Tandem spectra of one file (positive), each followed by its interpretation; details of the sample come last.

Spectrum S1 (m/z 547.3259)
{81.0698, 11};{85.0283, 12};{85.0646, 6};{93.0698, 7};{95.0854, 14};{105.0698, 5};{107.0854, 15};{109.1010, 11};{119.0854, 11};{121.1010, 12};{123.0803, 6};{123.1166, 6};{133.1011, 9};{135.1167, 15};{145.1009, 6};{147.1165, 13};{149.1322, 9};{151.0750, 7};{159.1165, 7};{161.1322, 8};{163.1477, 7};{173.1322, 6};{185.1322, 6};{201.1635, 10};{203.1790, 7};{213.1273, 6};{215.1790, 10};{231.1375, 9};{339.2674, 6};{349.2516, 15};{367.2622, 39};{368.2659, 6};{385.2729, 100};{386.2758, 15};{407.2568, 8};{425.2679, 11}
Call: Likely formula C31H46O8 ([M+H]+, ion C31H47O8+). Estimated probability 0.85. Elutes at 295 s.
Peaks:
  81.0698 C6H9+
  85.0283 C4H5O2+
  85.0646 C5H9O+
  93.0698 C7H9+
  95.0854 C7H11+
  105.0698 C8H9+
  107.0854 C8H11+
  109.1010 C8H13+
  119.0854 C9H11+
  123.0803 C8H11O+
  123.1166 C9H15+
  133.1011 C10H13+
  135.1167 C10H15+
  145.1009 C11H13+
  147.1165 C11H15+
  149.1322 C11H17+
  151.0750 C9H11O2+
  159.1165 C12H15+
  161.1322 C12H17+
  163.1477 C12H19+
  173.1322 C13H17+
  185.1322 C14H17+
  201.1635 C15H21+
  203.1790 C15H23+
  213.1273 C15H17O+
  215.1790 C16H23+
  231.1375 C15H19O2+
  339.2674 C24H35O+
  349.2516 C25H33O+ (loss of C6H14O7)
  367.2622 C25H35O2+ (loss of C6H12O6)
  385.2729 C25H37O3+ (loss of C6H10O5)
  425.2679 C27H37O4+ (loss of C4H10O4)

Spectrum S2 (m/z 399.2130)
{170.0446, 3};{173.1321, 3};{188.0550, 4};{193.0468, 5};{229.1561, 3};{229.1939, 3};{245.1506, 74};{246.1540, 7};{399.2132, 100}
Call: Likely formula C22H32O5 ([M+Na]+, ion C22H32NaO5+). Estimated probability 0.76. Elutes at 299 s.
Peaks:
  193.0468 C8H10NaO4+
  229.1561 C14H22NaO+ (loss of C8H10O4)
  245.1506 C14H22NaO2+ (loss of C8H10O3)
  399.2132 precursor

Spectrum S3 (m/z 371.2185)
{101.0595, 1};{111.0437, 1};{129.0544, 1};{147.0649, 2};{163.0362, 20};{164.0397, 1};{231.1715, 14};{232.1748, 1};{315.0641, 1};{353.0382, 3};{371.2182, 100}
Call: Likely formula C21H32O4 ([M+Na]+, ion C21H32NaO4+). Estimated probability 0.89. Elutes at 289 s.
Ranked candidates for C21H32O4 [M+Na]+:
  ACTG toxin B, CC(C)=CCC=C(C)C1CCC(C)(O)C1CC1=C(O)CCC(O)C1=O: 0.04
  CC(C)=CCCC(C)C1(O)CCC2(C)OC3=C(CC21)C(=O)C(O)CC3: 0.04
  Tricycloalternarene I, CC(C)=CCCC(C)(O)C1CCC2(C)OC3=C(CC12)C(=O)C(O)CC3: 0.04
  none of these: 0.88
Peaks:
  129.0544 C6H9O3+
  147.0649 C6H11O4+
  163.0362 C7H8NaO3+
  231.1715 C14H24NaO+ (loss of C7H8O3)
  371.2182 precursor

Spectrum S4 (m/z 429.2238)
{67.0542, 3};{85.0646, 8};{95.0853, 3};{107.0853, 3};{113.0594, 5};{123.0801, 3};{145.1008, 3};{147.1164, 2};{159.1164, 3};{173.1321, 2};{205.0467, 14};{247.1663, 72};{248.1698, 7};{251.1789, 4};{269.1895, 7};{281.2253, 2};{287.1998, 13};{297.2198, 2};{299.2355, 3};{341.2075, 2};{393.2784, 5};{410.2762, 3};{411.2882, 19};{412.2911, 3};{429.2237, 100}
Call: Best ion formula, uncertain: C23H34NaO6+. Estimated probability 0.71. Elutes at 298 s.
Peaks:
  85.0646 C5H9O+
  95.0853 C7H11+
  113.0594 C6H9O2+
  205.0467 C9H10NaO4+
  247.1663 C14H24NaO2+ (loss of C9H10O4)
  251.1789 C19H23+ (loss of C4H11NaO6)
  269.1895 C19H25O+ (loss of C4H9NaO5)
  287.1998 C19H27O2+ (loss of C4H7NaO4)
  429.2237 precursor

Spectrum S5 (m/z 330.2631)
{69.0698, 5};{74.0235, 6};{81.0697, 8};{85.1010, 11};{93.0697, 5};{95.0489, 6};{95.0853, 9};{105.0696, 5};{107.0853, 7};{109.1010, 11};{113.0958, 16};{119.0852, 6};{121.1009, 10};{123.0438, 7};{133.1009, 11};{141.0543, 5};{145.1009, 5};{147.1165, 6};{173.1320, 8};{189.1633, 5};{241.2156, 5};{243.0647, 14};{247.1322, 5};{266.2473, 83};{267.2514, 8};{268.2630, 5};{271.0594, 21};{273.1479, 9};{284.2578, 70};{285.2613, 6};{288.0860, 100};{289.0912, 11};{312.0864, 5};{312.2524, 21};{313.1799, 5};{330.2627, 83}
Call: Likely formula C18H35NO4 ([M+H]+, ion C18H36NO4+). Estimated probability 0.95. Elutes at 300 s.
Ranked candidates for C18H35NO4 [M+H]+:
  2-aminooctadecanedioic acid, NC(CCCCCCCCCCCCCCCC(=O)O)C(=O)O: 0.19
  none of these: 0.81
Peaks:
  69.0698 C5H9+
  74.0235 C2H4NO2+
  81.0697 C6H9+
  85.1010 C6H13+
  93.0697 C7H9+
  95.0489 C6H7O+
  95.0853 C7H11+
  105.0696 C8H9+
  107.0853 C8H11+
  109.1010 C8H13+
  113.0958 C7H13O+
  119.0852 C9H11+
  123.0438 C7H7O2+
  133.1009 C10H13+ (loss of C8H23NO4)
  141.0543 C7H9O3+ (loss of C11H27NO)
  145.1009 C11H13+ (loss of C7H23NO4)
  147.1165 C11H15+ (loss of C7H21NO4)
  173.1320 C13H17+ (loss of C5H19NO4)
  241.2156 C15H29O2+ (loss of C3H7NO2)
  266.2473 C17H32NO+ (loss of CH2O2 + H2O)
  268.2630 C17H34NO+ (loss of CH2O3)
  284.2578 C17H34NO2+ (loss of CH2O2)
  312.2524 C18H34NO3+ (loss of H2O)
  330.2627 precursor

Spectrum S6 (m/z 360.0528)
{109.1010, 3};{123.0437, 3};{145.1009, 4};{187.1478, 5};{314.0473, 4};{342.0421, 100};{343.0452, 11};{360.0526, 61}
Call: Likely formula C17H13NO6S ([M+H]+, ion C17H14NO6S+). Estimated probability 0.75. Elutes at 294 s.
Peaks:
  342.0421 C17H12NO5S+ (loss of H2O)
  360.0526 precursor

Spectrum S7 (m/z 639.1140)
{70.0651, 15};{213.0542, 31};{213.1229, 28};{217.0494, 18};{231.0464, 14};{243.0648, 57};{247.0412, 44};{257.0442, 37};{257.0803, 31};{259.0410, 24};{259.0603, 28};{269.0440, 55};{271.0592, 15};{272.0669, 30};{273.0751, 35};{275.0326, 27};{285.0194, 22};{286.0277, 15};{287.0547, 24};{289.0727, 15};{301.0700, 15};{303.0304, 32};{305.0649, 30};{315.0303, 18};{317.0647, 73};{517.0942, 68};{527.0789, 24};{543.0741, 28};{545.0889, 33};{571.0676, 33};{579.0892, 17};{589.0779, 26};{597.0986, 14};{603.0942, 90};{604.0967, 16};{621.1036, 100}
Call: Candidate ion formulas, none certain: C22H27N2O20+ 0.42. Mass differences fit H2O to 621.1036, 2 H2O to 603.0942. Fragments with one fitting formula: 70.0651 C4H8N+. Elutes at 289 s.

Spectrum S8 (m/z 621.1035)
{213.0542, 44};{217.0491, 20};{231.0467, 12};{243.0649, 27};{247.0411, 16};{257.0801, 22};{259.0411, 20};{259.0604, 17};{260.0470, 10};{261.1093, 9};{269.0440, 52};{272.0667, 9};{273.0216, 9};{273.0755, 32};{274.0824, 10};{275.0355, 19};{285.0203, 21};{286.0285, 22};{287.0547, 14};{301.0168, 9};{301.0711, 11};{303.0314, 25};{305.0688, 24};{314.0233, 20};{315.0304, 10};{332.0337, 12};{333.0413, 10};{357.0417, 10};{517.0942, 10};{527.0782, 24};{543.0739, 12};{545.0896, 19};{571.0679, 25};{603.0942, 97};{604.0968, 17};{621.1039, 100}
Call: Candidate ion formulas, none certain: C23H29N2O14S2+ 0.72. The first would be C23H28N2O14S2 as [M+H]+. Assuming C23H29N2O14S2+: assigned ions: 603.0942 C23H27N2O13S2+, 571.0679 C22H23N2O12S2+, 545.0896 C21H25N2O11S2+, 543.0739 C21H23N2O11S2+, 527.0782 C21H23N2O10S2+, 517.0942 C20H25N2O10S2+, 305.0688 C12H17O7S+, 301.0168 C15H9O5S+, 273.0216 C14H9O4S+, 261.1093 C11H21N2OS2+. Mass differences fit H2O to 603.0942. Elutes at 290 s.

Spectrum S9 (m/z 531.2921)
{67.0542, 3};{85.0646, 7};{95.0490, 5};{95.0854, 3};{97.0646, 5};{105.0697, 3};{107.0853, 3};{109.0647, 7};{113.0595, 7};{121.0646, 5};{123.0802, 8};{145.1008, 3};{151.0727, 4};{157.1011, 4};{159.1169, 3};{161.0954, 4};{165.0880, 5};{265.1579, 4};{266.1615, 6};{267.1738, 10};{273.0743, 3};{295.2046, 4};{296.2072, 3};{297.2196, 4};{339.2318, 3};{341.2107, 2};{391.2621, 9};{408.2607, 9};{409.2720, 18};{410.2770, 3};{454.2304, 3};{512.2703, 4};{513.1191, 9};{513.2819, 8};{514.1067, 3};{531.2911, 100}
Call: Best ion formula, uncertain: C30H43O8+. Estimated probability 0.63. Elutes at 298 s.
Peaks:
  67.0542 C5H7+
  85.0646 C5H9O+
  95.0490 C6H7O+
  95.0854 C7H11+
  97.0646 C6H9O+
  105.0697 C8H9+
  107.0853 C8H11+
  109.0647 C7H9O+
  113.0595 C6H9O2+
  121.0646 C8H9O+
  123.0802 C8H11O+
  145.1008 C11H13+
  157.1011 C12H13+
  159.1169 C12H15+
  161.0954 C11H13O+
  265.1579 C19H21O+
  267.1738 C19H23O+
  273.0743 C15H13O5+
  295.2046 C21H27O+
  339.2318 C23H31O2+ (loss of C7H12O6)
  341.2107 C22H29O3+ (loss of C8H14O5)
  391.2621 C27H35O2+ (loss of C3H8O6)
  409.2720 C27H37O3+ (loss of C3H6O5)
  513.2819 C30H41O7+ (loss of H2O)
  531.2911 precursor

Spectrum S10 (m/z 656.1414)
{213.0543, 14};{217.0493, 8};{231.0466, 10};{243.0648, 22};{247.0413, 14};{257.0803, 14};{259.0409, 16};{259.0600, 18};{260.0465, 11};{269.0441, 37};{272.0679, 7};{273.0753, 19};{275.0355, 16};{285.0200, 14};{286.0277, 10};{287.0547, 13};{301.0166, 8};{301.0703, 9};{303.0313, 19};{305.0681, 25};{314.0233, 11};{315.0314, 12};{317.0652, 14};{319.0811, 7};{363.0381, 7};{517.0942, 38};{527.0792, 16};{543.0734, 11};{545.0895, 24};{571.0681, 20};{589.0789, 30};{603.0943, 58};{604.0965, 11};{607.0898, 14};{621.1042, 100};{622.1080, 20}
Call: Best ion formula, uncertain: C31H30NO13S+. Estimated probability 0.80. Elutes at 289 s.
Peaks:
  213.0543 C13H9O3+
  217.0493 C12H9O4+
  231.0466 C13H11O2S+
  243.0648 C14H11O4+
  247.0413 C13H11O3S+
  257.0803 C15H13O4+
  259.0600 C14H11O5+
  269.0441 C15H9O5+
  273.0753 C15H13O5+
  287.0547 C15H11O6+
  301.0166 C15H9O5S+
  301.0703 C16H13O6+
  303.0313 C15H11O5S+
  305.0681 C12H17O7S+
  315.0314 C16H11O5S+
  317.0652 C16H13O7+
  319.0811 C16H15O7+
  363.0381 C13H15O10S+
  517.0942 C28H21O8S+ (loss of C3H9NO5)
  543.0734 C29H19O9S+ (loss of C2H11NO4)
  545.0895 C29H21O9S+ (loss of C2H9NO4)
  571.0681 C30H19O10S+ (loss of CH11NO3)
  589.0789 C30H21O11S+ (loss of CH9NO2)
  603.0943 C31H23O11S+ (loss of 2 H2O + NH3)
  607.0898 C30H23O12S+ (loss of CH7NO)
  621.1042 C31H25O12S+ (loss of H2O + NH3)

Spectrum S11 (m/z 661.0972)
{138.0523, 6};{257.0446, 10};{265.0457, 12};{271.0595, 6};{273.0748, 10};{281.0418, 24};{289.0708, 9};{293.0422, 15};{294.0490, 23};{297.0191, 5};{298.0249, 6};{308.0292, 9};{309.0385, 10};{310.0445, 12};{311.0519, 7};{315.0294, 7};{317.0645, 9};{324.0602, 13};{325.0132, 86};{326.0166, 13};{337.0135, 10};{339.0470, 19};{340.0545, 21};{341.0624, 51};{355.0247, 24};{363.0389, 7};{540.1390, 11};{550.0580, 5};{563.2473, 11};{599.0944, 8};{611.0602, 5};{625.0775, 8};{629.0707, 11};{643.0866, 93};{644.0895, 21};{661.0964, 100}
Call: Best ion formula, uncertain: C31H26NaO13S+. Another ion of the same compound would help confirm this. Estimated probability 0.76. Elutes at 290 s.
Peaks:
  265.0457 C14H10NaO4+
  273.0748 C15H13O5+
  297.0191 C14H10NaO4S+
  309.0385 C17H9O6+
  315.0294 C14H12NaO5S+
  317.0645 C16H13O7+
  355.0247 C16H12NaO6S+
  540.1390 C29H25NaO9+•
  629.0707 C30H22NaO12S+ (loss of CH4O)
  643.0866 C31H24NaO12S+ (loss of H2O)
  661.0964 precursor

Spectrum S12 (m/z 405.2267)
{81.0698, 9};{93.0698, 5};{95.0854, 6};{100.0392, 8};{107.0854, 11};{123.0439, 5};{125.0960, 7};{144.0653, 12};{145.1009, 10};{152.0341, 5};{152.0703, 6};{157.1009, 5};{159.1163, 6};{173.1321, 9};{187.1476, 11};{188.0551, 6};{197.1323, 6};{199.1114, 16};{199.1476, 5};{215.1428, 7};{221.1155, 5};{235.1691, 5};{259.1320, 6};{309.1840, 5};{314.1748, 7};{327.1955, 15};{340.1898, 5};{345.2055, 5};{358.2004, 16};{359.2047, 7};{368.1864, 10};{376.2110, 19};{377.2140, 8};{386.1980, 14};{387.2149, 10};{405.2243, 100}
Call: Likely formula C23H32O6 ([M+H]+, ion C23H33O6+). A better scan would help confirm this. Estimated probability 0.80. Elutes at 294 s.
Peaks:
  81.0698 C6H9+
  93.0698 C7H9+
  95.0854 C7H11+
  107.0854 C8H11+
  123.0439 C7H7O2+
  125.0960 C8H13O+
  145.1009 C11H13+
  157.1009 C12H13+
  159.1163 C12H15+
  173.1321 C13H17+
  187.1476 C14H19+
  197.1323 C15H17+
  199.1114 C14H15O+
  199.1476 C15H19+
  215.1428 C15H19O+ (loss of C8H14O5)
  235.1691 C15H23O2+ (loss of C8H10O4)
  259.1320 C16H19O3+ (loss of C7H14O3)
  309.1840 C21H25O2+ (loss of C2H8O4)
  327.1955 C21H27O3+ (loss of C2H6O3)
  345.2055 C21H29O4+ (loss of C2H4O2)
  387.2149 C23H31O5+ (loss of H2O)
  405.2243 precursor

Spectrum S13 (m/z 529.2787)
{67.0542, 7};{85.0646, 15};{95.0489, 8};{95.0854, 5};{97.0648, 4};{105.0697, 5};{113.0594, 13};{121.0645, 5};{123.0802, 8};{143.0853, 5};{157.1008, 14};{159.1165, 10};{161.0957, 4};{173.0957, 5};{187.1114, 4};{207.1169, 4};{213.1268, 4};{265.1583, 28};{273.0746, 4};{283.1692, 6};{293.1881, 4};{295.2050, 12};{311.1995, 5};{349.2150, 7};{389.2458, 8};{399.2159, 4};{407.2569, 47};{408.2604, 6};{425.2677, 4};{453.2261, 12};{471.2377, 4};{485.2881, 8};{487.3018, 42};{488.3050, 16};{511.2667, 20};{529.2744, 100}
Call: Mass differences fit CO2 to 485.2881, C6H12O6 to 349.2150. Fragments with one fitting formula: 159.1165 C12H15+, 157.1008 C12H13+, 143.0853 C11H11+, 123.0802 C8H11O+, 121.0645 C8H9O+, 113.0594 C6H9O2+, 105.0697 C8H9+, 97.0648 C6H9O+, 95.0854 C7H11+, 95.0489 C6H7O+, 85.0646 C5H9O+, 67.0542 C5H7+. Elutes at 298 s.

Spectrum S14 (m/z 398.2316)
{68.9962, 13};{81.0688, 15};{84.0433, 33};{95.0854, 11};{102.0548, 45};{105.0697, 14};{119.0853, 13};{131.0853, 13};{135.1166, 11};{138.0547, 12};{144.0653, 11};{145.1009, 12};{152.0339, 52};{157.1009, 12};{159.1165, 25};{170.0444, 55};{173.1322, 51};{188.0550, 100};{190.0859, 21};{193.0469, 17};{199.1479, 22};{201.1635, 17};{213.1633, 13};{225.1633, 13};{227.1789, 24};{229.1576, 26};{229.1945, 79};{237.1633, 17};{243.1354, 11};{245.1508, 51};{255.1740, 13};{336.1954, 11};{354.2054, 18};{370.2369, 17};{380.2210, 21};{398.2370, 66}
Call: Mass differences fit H2O to 380.2210, CO to 370.2369. Fragments with one fitting formula: 173.1322 C13H17+, 170.0444 C7H8NO4+, 159.1165 C12H15+, 157.1009 C12H13+, 145.1009 C11H13+, 144.0653 C6H10NO3+, 138.0547 C7H8NO2+, 135.1166 C10H15+, 131.0853 C10H11+, 119.0853 C9H11+, 105.0697 C8H9+, 102.0548 C4H8NO2+, 95.0854 C7H11+. Elutes at 297 s.

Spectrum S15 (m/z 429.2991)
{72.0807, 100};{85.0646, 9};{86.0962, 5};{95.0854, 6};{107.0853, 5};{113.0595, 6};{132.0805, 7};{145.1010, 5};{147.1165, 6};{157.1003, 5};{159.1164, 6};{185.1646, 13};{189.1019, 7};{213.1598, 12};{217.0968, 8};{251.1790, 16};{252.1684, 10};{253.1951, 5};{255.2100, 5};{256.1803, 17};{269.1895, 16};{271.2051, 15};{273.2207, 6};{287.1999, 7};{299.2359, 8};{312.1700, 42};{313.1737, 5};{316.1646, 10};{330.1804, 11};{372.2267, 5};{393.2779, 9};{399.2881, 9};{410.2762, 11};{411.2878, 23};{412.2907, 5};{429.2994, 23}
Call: The ion is C27H41O4+. A better scan would help confirm this. Elutes at 290 s.

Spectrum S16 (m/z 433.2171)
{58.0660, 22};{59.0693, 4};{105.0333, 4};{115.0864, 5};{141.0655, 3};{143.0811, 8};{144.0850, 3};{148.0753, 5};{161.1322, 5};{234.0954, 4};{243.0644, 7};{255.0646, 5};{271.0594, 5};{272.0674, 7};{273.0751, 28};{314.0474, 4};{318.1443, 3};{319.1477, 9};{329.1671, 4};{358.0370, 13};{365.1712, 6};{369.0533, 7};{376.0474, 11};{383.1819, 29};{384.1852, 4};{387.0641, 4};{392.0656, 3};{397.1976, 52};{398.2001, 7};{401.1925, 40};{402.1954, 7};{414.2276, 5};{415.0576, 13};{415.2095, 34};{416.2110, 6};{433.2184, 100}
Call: Likely formula C22H34O7 ([M+Na]+, ion C22H34NaO7+). Estimated probability 0.73. Elutes at 291 s.
Peaks:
  105.0333 C7H5O+
  161.1322 C12H17+
  401.1925 C21H30NaO6+ (loss of CH4O)
  415.2095 C22H32NaO6+ (loss of H2O)
  433.2184 precursor

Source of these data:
Species: Alternaria
Mass spectrometer: Q Exactive
Sample: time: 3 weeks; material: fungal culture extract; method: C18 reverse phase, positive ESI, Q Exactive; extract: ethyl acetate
Dataset: Chemical and Genetic Fungal Diversity
